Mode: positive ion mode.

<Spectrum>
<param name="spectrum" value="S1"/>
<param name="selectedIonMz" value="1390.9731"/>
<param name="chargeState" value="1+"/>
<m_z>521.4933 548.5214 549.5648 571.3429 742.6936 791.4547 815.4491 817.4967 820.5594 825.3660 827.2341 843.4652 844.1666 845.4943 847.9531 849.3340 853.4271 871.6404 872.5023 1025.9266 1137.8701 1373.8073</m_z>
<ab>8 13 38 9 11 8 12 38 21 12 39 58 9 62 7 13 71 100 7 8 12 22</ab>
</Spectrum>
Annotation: Tentatively the lipid CL 66:4 (C75H138O17P2, [M+NH4]+). RT = 24.4 min

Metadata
Source: Homo sapiens
MS platform: LTQ Orbitrap Velos
Study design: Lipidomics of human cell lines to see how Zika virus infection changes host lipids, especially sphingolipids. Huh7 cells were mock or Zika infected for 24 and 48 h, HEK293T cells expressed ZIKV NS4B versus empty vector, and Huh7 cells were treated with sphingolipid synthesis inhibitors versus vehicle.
Sample metadata: time: 24 h post infection; treatment: mock infection; method: positive ion mode lipidomics, LC-MS/MS; strain: Huh7 cell line; material: cultured cells (lipid extract)
Title: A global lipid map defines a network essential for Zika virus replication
